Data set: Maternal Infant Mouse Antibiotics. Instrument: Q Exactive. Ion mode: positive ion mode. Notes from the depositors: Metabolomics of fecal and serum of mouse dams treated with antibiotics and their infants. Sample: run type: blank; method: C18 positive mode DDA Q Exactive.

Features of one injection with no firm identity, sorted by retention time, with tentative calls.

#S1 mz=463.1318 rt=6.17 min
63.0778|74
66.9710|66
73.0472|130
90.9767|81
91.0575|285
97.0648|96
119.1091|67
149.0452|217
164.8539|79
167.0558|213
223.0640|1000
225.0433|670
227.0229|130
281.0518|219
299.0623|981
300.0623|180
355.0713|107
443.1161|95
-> By mass alone: 149.0452 C5H9O5+, 97.0648 C6H9O+. No confident formula. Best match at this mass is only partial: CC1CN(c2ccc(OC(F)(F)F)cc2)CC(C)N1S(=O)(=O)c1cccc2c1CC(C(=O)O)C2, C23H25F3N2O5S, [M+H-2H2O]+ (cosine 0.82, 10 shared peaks).

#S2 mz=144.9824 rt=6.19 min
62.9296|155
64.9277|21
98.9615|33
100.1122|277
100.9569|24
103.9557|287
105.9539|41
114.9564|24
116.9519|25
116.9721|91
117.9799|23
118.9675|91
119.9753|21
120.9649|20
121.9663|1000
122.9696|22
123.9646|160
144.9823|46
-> Reads as inorganic or metal-containing ion. (p = 0.80)

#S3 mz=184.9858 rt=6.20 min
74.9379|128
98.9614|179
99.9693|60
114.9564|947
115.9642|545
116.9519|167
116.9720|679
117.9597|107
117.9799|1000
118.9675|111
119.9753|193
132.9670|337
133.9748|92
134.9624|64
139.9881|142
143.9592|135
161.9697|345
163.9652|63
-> Reads as inorganic or metal-containing ion. (p = 0.80)

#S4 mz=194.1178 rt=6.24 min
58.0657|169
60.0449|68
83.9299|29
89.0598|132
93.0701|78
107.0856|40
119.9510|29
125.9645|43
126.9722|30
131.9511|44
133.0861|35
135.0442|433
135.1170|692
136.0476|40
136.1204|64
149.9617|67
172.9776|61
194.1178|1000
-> Mass differences fit C3H9N to 135.0442. Best ion formula, uncertain: C11H16NO2+. (p = 0.80).
Structure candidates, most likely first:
- (3-carboxyphenyl)methyl-trimethylazanium, C[N+](C)(C)Cc1cccc(C(=O)O)c1 as [M]+ (0.30)
- (4-carboxyphenyl)methyl-trimethylazanium, C[N+](C)(C)Cc1ccc(C(=O)O)cc1 as [M]+ (0.17)
- 1,3-Benzodioxolylbutanamine, CCC(N)Cc1ccc2c(c1)OCO2 as [M+H]+ (0.07)
- not listed (0.46)

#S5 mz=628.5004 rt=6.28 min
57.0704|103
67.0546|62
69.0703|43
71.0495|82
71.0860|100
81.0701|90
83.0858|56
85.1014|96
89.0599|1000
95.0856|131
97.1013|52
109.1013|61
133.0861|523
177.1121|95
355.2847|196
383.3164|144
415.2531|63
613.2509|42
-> C32H70NO10+; most likely C32H66O10 as [M+NH4]+. No structure assigned. Likely class: Organooxygen compounds. (p = 0.74).
Structure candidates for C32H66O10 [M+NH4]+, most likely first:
- CCCCCCCCCCCCCCOCCOCCOCCOCCOCCOCCOCCOCCOCCO (0.46)
- not listed (0.54)

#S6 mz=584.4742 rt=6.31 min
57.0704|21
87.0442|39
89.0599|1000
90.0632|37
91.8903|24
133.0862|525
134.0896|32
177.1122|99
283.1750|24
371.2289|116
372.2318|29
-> Tentatively CCCCCCCCCCCCCCOCCOCCOCCOCCOCCOCCOCCOCCO or a related isomer (C30H62O9, [M+NH4]+). (p = 0.59).
Structure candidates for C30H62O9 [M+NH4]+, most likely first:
- CCCCCCCCCCCCCCOCCOCCOCCOCCOCCOCCOCCOCCO (0.59)
- not listed (0.41)

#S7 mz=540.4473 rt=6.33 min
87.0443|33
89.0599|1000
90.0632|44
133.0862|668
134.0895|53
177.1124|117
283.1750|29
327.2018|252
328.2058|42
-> Tentatively CCCCCCCCCCCCCCOCCOCCOCCOCCOCCOCCOCCO or a related isomer (C28H58O8, [M+NH4]+). Likely class: Organooxygen compounds. (p = 0.60).
Structure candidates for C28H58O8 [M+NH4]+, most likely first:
- CCCCCCCCCCCCCCOCCOCCOCCOCCOCCOCCOCCO (0.60)
- not listed (0.40)

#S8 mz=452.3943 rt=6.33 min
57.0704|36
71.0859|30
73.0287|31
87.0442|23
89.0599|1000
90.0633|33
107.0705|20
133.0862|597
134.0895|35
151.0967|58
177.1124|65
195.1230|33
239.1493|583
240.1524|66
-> [M+NH4]+ of C24H50O6; probably CCCCCCCCCCCCCCOCCOCCOCCOCCOCCO or a near isomer. (p = 0.74).
Structure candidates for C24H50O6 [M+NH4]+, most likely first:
- CCCCCCCCCCCCCCOCCOCCOCCOCCOCCO (0.74)
- not listed (0.26)

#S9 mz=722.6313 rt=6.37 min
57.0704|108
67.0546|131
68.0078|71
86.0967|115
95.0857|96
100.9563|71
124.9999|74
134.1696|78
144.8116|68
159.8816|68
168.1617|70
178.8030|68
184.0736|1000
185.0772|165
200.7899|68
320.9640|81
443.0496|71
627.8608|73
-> By mass alone: 95.0857 C7H11+, 86.0967 C5H12N+, 67.0546 C5H7+, 57.0704 C4H9+. No confident formula. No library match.

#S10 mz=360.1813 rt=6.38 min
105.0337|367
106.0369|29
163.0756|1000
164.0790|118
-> [M+NH4]+ of C20H22O5; best candidate, uncertain: Di(propylene glycol) dibenzoate, CC(COCC(C)OC(=O)c1ccccc1)OC(=O)c1ccccc1. Likely class: Benzene and substituted derivatives. (p = 0.63).
Structure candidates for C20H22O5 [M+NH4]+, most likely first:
- Di(propylene glycol) dibenzoate, CC(COCC(C)OC(=O)c1ccccc1)OC(=O)c1ccccc1 (0.63)
- 2-(2-benzoyloxypropoxy)propyl benzoate, CC(COC(=O)c1ccccc1)OCC(C)OC(=O)c1ccccc1 (0.14)
- 2-(1-benzoyloxypropan-2-yloxy)propyl benzoate, CC(COC(=O)c1ccccc1)OC(C)COC(=O)c1ccccc1 (0.06)
- 3-(3-benzoyloxypropoxy)propyl benzoate, O=C(OCCCOCCCOC(=O)c1ccccc1)c1ccccc1 (0.04)
- not listed (0.13)

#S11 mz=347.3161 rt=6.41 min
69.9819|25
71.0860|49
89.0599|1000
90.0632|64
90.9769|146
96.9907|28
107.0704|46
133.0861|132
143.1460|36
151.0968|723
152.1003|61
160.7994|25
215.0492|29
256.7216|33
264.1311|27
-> [M+H]+ of C20H42O4; probably 2-[2-(2-tetradecoxyethoxy)ethoxy]ethanol, CCCCCCCCCCCCCCOCCOCCOCCO or a near isomer. Likely class: Organooxygen compounds. (p = 0.74).
Structure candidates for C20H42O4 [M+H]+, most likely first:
- 2-[2-(2-tetradecoxyethoxy)ethoxy]ethanol, CCCCCCCCCCCCCCOCCOCCOCCO (0.74)
- not listed (0.26)

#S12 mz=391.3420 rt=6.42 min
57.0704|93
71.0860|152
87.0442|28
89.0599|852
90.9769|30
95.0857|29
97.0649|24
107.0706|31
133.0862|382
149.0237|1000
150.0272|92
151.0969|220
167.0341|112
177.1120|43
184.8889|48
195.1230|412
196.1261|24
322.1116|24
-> Ion formula C22H47O5+; adduct and structure open. (p = 1.00)

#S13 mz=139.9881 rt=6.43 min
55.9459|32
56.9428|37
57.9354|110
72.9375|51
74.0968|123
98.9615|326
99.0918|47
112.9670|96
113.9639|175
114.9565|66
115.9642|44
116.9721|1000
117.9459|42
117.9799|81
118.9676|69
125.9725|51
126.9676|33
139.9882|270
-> Reads as inorganic or metal-containing ion. (p = 0.80)

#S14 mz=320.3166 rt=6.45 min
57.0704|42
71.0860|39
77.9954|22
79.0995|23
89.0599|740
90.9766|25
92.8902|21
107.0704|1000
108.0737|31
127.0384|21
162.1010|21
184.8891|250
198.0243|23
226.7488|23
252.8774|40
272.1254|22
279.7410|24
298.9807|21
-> By mass alone: 107.0704 C4H11O3+, 89.0599 C4H9O2+. No confident formula. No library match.

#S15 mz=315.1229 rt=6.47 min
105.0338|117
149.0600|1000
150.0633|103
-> [M+H]+ of C18H18O5, probably Diethylene glycol dibenzoate, O=C(OCCOCCOC(=O)c1ccccc1)c1ccccc1. (p = 0.84).
Structure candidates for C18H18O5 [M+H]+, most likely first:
- Diethylene glycol dibenzoate, O=C(OCCOCCOC(=O)c1ccccc1)c1ccccc1 (0.84)
- not listed (0.16)

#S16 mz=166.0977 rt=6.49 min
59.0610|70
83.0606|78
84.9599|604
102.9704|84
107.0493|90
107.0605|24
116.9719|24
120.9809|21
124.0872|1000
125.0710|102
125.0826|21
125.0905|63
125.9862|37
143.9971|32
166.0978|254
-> Mass differences fit C2H2O to 124.0872. C8H12N3O+; most likely C8H11N3O as [M+H]+. No structure assigned. (p = 0.86).
Structure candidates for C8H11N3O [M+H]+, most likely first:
- N-(2,4-diaminophenyl)acetamide, CC(=O)Nc1ccc(N)cc1N (0.08)
- CC(=O)Nc1cnc(C)nc1C (in silico) (0.05)
- N-(2,5-dimethylpyrimidin-4-yl)acetamide, CC(=O)Nc1nc(C)ncc1C (in silico) (0.03)
- not listed (0.84)

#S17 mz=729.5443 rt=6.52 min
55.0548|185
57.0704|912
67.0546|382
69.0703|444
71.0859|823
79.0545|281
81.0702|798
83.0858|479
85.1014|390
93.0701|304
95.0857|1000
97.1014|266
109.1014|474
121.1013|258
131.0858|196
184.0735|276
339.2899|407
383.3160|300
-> Best ion formula, uncertain: C43H78KO6+.

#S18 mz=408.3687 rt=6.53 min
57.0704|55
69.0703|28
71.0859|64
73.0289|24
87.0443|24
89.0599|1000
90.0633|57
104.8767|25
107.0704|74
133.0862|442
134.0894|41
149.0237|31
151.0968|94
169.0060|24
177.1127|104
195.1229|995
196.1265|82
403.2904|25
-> Tentatively 2-[2-[2-(2-tetradecoxyethoxy)ethoxy]ethoxy]ethanol, CCCCCCCCCCCCCCOCCOCCOCCOCCO or a related isomer (C22H46O5, [M+NH4]+). Likely class: Organooxygen compounds. (p = 0.63).
Structure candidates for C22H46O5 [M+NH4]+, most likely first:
- 2-[2-[2-(2-tetradecoxyethoxy)ethoxy]ethoxy]ethanol, CCCCCCCCCCCCCCOCCOCCOCCOCCO (0.63)
- not listed (0.37)

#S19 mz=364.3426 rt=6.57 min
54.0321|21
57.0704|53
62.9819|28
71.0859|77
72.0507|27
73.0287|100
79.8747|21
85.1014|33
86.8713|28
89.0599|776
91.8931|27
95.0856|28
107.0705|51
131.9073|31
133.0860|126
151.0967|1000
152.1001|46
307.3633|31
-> Tentatively 2-[2-(2-tetradecoxyethoxy)ethoxy]ethanol, CCCCCCCCCCCCCCOCCOCCOCCO or a related isomer (C20H42O4, [M+NH4]+). (p = 0.51).
Structure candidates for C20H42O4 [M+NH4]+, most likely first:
- 2-[2-(2-tetradecoxyethoxy)ethoxy]ethanol, CCCCCCCCCCCCCCOCCOCCOCCO (0.51)
- 2-[2-(2-tetradecan-2-yloxyethoxy)ethoxy]ethanol, CCCCCCCCCCCCC(C)OCCOCCOCCO (0.05)
- not listed (0.44)

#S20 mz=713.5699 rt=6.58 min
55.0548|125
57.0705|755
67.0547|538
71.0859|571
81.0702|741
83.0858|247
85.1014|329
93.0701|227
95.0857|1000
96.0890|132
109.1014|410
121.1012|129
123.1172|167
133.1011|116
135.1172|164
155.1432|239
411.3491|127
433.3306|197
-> Best ion formula, uncertain: C43H78NaO6+.

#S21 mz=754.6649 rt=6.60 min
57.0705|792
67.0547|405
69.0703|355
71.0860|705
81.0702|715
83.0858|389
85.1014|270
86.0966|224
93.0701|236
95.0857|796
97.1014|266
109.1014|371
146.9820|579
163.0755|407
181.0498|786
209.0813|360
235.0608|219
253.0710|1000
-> By mass alone: 95.0857 C7H11+, 81.0702 C6H9+, 71.0860 C5H11+, 67.0547 C5H7+, 57.0705 C4H9+. No confident formula. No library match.

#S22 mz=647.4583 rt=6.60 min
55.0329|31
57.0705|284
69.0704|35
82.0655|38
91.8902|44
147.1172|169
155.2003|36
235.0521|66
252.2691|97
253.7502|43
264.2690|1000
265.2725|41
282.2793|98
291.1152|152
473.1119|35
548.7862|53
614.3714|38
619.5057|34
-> By mass alone: 147.1172 C11H15+, 57.0705 C4H9+. No confident formula. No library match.

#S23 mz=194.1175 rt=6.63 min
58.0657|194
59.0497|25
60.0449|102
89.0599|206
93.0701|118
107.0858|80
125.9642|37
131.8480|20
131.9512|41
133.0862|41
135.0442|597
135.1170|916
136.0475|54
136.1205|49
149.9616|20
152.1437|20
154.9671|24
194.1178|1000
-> Mass differences fit C3H9N to 135.0442. Best ion formula, uncertain: C11H16NO2+. (p = 0.80).
Structure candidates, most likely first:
- (3-carboxyphenyl)methyl-trimethylazanium, C[N+](C)(C)Cc1cccc(C(=O)O)c1 as [M]+ (0.30)
- (4-carboxyphenyl)methyl-trimethylazanium, C[N+](C)(C)Cc1ccc(C(=O)O)cc1 as [M]+ (0.17)
- 1,3-Benzodioxolylbutanamine, CCC(N)Cc1ccc2c(c1)OCO2 as [M+H]+ (0.07)
- not listed (0.46)

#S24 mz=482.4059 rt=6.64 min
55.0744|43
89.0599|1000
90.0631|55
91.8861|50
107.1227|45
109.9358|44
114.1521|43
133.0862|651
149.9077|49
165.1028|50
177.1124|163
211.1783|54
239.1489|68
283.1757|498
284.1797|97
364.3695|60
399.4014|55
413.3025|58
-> C25H56NO7+; most likely C25H52O7 as [M+NH4]+. No structure assigned. (p = 0.86).
Structure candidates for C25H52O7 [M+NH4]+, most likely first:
- CCCCCCCCCCCCCOCCOCCOCCOCCOCCOCCO (0.27)
- CCCCCCCCCCCC(C)OCCOCCOCCOCCOCCOCCO (in silico) (0.08)
- not listed (0.65)

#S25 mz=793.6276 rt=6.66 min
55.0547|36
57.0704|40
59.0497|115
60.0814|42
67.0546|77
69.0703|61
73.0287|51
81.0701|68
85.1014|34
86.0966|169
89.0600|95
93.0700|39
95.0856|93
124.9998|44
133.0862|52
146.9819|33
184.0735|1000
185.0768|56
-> By mass alone: 95.0856 C7H11+, 89.0600 C4H9O2+, 86.0966 C5H12N+, 67.0546 C5H7+, 59.0497 C3H7O+. No confident formula. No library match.
